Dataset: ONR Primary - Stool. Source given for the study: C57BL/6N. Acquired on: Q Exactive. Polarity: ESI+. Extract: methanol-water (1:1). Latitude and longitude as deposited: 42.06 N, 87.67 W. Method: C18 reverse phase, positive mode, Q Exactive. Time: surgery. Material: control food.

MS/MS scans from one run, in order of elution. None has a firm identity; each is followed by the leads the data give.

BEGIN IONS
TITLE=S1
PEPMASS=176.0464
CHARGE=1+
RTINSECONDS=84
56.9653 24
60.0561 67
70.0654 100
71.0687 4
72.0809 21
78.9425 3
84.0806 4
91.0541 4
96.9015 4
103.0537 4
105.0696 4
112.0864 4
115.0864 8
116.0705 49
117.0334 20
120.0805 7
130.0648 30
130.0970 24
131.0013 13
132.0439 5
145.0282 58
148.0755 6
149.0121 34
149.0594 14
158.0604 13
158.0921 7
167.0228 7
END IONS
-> Low-mass fragments fit 116.0705 C5H10NO2+, 72.0809 C4H10N+, 70.0654 C4H8N+.

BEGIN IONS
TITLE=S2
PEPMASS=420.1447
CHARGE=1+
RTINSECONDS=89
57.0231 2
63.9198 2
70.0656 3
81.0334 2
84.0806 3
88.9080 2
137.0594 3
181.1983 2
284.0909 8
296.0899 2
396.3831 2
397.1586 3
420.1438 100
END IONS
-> Low-mass fragments fit 84.0806 C5H10N+, 81.0334 C5H5O+, 70.0656 C4H8N+. Candidate ion formulas, none certain: C19H27NNaO6S+ (56% of fragment height).

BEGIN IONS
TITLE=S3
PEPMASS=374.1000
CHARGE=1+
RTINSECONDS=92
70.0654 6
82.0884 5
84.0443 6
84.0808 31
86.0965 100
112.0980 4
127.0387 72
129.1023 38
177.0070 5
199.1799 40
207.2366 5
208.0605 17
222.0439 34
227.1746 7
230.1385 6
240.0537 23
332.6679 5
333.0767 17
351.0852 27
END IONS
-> Low-mass fragments fit 129.1023 C6H13N2O+, 127.0387 C6H7O3+, 86.0965 C5H12N+, 84.0808 C5H10N+, 84.0443 C4H6NO+, 70.0654 C4H8N+.

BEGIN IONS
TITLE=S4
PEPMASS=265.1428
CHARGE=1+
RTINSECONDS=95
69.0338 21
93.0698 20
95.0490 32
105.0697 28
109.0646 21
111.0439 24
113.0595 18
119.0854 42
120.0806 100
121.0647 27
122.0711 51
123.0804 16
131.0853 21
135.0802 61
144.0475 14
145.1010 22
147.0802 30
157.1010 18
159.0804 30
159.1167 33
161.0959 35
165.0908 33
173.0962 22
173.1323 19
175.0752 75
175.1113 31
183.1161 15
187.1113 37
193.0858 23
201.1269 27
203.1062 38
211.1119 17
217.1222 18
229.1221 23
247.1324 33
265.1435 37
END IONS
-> Precursor loses H2O to 247.1324, 2 H2O to 229.1221, CH2O2 + H2O to 201.1269, C6H10O4 to 119.0854. Low-mass fragments fit 173.1323 C13H17+, 159.1167 C12H15+, 157.1010 C12H13+, 145.1010 C11H13+, 135.0802 C9H11O+, 131.0853 C10H11+, 123.0804 C8H11O+, 122.0711 C6H8N3+, 121.0647 C8H9O+, 120.0806 C8H10N+, 119.0854 C9H11+, 113.0595 C6H9O2+, 111.0439 C6H7O2+, 109.0646 C7H9O+, 105.0697 C8H9+, 95.0490 C6H7O+, 93.0698 C7H9+, 69.0338 C4H5O+.

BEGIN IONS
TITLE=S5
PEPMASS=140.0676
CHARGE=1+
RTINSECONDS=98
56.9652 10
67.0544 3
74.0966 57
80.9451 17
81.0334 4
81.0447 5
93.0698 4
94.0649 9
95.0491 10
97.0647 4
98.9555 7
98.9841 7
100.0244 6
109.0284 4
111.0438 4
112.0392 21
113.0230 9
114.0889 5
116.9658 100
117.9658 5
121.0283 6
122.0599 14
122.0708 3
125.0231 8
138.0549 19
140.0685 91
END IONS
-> Tentative composition C5H11NNaO2+. The call may need more than this one scan. Much of the strong signal is not assigned to this ion.

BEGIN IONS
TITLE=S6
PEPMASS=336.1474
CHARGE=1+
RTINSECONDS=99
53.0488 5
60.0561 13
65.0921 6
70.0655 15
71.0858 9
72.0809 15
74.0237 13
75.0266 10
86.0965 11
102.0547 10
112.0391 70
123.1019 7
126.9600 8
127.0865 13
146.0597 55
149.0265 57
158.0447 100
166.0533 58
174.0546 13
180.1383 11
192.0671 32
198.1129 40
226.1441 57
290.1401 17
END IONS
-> Low-mass fragments fit 158.0447 C6H8NO4+, 127.0865 C6H11N2O+, 112.0391 C5H6NO2+, 102.0547 C4H8NO2+, 86.0965 C5H12N+, 74.0237 C2H4NO2+, 72.0809 C4H10N+, 71.0858 C5H11+, 70.0655 C4H8N+. Candidate ion formulas, none certain: C14H26NO6S+ (83% of fragment height).

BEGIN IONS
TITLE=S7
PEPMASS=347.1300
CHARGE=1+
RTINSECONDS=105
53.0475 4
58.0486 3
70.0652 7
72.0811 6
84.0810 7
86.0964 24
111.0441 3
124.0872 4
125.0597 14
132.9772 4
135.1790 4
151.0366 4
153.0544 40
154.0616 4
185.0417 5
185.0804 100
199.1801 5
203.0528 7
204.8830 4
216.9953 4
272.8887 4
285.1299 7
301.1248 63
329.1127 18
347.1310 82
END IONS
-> Precursor loses CH2O2 to 301.1248. Low-mass fragments fit 153.0544 C8H9O3+, 125.0597 C7H9O2+, 86.0964 C5H12N+, 84.0810 C5H10N+, 72.0811 C4H10N+, 70.0652 C4H8N+.

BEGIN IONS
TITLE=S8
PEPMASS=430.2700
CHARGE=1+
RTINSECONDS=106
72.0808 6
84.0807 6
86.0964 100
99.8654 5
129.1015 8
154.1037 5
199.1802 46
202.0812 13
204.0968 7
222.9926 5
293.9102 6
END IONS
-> Low-mass fragments fit 86.0964 C5H12N+, 84.0807 C5H10N+, 72.0808 C4H10N+.

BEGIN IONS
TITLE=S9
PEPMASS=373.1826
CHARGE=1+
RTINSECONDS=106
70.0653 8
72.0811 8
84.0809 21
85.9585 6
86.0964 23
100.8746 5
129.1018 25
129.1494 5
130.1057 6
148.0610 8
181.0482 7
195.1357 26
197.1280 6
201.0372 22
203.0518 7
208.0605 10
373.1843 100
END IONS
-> Low-mass fragments fit 129.1018 C6H13N2O+, 86.0964 C5H12N+, 84.0809 C5H10N+, 72.0811 C4H10N+, 70.0653 C4H8N+. Candidate ion formulas, none certain: C14H25N6O6+ (82% of fragment height).

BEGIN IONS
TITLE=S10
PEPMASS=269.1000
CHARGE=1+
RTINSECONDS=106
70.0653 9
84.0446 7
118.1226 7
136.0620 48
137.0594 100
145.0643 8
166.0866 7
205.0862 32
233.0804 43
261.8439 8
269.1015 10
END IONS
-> Low-mass fragments fit 166.0866 C9H12NO2+, 136.0620 C5H6N5+, 118.1226 C6H16NO+, 84.0446 C4H6NO+, 70.0653 C4H8N+.

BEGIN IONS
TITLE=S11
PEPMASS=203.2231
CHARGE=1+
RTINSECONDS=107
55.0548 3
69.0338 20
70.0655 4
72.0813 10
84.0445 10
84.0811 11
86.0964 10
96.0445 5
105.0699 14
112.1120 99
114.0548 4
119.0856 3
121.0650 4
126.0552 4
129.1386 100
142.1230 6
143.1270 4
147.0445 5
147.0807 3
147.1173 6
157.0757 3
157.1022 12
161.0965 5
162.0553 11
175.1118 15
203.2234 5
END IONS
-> Tentatively Spermine, NCCCNCCCCNCCCN (C10H26N4, [M+H]+). Much of the strong signal is not assigned to this ion.

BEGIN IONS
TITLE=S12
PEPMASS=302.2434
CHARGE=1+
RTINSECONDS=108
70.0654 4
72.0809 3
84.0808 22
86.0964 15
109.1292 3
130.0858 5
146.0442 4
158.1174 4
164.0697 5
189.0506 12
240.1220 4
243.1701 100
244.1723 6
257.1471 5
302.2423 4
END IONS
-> Precursor loses C3H9N to 243.1701. Candidate ion formulas, none certain: C15H32N3O3+ (63% of fragment height). The first would be C15H31N3O3 as [M+H]+. Under C15H32N3O3+: fragments: 243.1701 C12H23N2O3+, 164.0697 C9H10NO2+, 158.1174 C8H16NO2+, 130.0858 C6H12NO2+, 86.0964 C5H12N+, 84.0808 C5H10N+, 70.0654 C4H8N+.

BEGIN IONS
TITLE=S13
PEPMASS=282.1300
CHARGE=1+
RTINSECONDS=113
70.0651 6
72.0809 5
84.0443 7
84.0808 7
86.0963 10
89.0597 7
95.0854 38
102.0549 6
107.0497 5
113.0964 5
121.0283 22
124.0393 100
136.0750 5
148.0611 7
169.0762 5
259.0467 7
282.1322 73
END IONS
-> Low-mass fragments fit 113.0964 C7H13O+, 102.0549 C4H8NO2+, 95.0854 C7H11+, 89.0597 C4H9O2+, 86.0963 C5H12N+, 84.0808 C5H10N+, 84.0443 C4H6NO+, 70.0651 C4H8N+.

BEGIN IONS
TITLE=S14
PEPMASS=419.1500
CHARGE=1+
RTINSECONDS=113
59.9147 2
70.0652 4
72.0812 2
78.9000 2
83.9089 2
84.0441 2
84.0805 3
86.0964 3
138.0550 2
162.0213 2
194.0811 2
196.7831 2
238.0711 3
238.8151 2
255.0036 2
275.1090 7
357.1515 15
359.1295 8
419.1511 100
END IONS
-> Precursor loses C2H4O2 to 359.1295. Low-mass fragments fit 138.0550 C7H8NO2+, 86.0964 C5H12N+, 84.0805 C5H10N+, 84.0441 C4H6NO+, 72.0812 C4H10N+, 70.0652 C4H8N+.

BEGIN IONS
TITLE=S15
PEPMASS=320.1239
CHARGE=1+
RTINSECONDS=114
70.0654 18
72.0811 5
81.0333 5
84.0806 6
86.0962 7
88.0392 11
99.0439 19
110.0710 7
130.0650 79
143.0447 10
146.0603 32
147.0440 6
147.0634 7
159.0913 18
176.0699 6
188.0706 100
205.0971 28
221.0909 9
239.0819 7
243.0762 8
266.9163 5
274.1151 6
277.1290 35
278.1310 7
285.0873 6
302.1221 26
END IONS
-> [M+H]+ of C15H17N3O5; a weak lead is aspartyltryptophan, NC(CC(=O)O)C(=O)NC(Cc1c[nH]c2ccccc12)C(=O)O or something close to it. Likely class: Carboxylic acids and derivatives. (p = 0.69).
Peak formulas, by exact mass: 285.0873 C15H13N2O4+ (loss of H2O + NH3) | 243.0762 C13H11N2O3+ (loss of C2H7NO2) | 239.0819 C14H11N2O2+ (loss of CH7NO3) | 205.0971 C11H13N2O2+ (loss of C4H5NO3) | 188.0706 C11H10NO2+ (loss of C4H8N2O3) | 176.0699 C10H10NO2+ (loss of C5H8N2O3) | 159.0913 C10H11N2+ (loss of C5H7NO5) | 147.0440 C9H7O2+ (loss of C6H11N3O3) | 146.0603 C9H8NO+ (loss of C6H10N2O4) | 143.0447 C5H7N2O3+ (loss of C10H11NO2) | 130.0650 C9H8N+ (loss of C6H10N2O5) | 110.0710 C5H8N3+ | 99.0439 C5H7O2+ | 88.0392 C3H6NO2+ | 86.0962 C5H12N+ | 84.0806 C5H10N+ | 81.0333 C5H5O+ | 72.0811 C4H10N+ | 70.0654 C4H8N+
Ranked candidates for C15H17N3O5 [M+H]+: aspartyltryptophan, NC(CC(=O)O)C(=O)NC(Cc1c[nH]c2ccccc12)C(=O)O: 69% | NC(CC(=O)NC(Cc1c[nH]c2ccccc12)C(=O)O)C(=O)O: 3% | not listed: 28%

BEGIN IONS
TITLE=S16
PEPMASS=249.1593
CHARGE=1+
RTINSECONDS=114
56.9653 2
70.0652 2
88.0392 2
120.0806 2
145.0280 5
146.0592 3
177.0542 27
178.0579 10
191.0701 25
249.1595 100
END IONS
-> Ion C14H21N2O2+, likely [M+H]+ of C14H20N2O2; structure open.
